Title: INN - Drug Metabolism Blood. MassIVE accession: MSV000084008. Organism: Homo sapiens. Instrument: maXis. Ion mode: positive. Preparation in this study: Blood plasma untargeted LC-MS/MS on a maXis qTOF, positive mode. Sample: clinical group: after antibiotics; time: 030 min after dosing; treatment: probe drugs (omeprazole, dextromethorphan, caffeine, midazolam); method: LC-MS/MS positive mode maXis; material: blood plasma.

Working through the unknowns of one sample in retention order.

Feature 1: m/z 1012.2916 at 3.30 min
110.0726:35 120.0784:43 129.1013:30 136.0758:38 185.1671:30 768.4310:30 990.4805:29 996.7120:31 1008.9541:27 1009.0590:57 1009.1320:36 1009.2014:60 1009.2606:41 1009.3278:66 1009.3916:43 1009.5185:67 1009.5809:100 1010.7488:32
No formula scored well. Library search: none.

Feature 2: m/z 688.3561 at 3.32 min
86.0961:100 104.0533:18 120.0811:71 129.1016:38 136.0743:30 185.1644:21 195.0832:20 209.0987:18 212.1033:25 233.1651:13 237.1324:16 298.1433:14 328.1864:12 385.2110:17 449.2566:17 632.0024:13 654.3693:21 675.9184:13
Precursor loses H2S to 654.3693. Small ions: 86.0961 C5H12N+. Possible markers: 86.0961 (leucine or isoleucine immonium). No formula scored well. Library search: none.

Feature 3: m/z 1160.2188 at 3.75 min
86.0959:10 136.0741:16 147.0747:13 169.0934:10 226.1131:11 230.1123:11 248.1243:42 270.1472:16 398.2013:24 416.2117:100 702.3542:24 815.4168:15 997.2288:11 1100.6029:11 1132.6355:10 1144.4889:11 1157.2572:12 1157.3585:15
Small ions: 147.0747 C5H11N2O3+, 86.0959 C5H12N+. No formula scored well. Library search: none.

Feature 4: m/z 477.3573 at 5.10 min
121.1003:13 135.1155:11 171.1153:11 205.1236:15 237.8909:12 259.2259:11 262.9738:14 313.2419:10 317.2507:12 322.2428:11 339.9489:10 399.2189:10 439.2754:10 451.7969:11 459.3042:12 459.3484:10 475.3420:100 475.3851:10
Formula candidates: C29H49O5+ (51% of fragment height); C24H49N2O7+ (59% of fragment height). Under C29H49O5+: fragments: 459.3484 C29H47O4+, 317.2507 C21H33O2+, 259.2259 C15H31O3+, 205.1236 C13H17O2+, 171.1153 C13H15+, 135.1155 C10H15+, 121.1003 C9H13+. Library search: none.

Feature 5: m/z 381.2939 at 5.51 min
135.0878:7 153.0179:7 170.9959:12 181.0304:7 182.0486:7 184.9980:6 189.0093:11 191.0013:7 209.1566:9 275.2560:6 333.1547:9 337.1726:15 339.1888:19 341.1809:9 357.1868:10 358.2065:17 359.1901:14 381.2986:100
Tentative composition C21H42NaO4+. Another ion of the same compound would help confirm this.

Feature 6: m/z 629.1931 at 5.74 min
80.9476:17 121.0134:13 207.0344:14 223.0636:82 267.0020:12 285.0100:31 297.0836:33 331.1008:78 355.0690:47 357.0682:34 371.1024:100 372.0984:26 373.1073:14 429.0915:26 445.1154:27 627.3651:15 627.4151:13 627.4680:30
Tentative composition C27H34NO16+. What was isolated is the M+1 isotope of that ion.
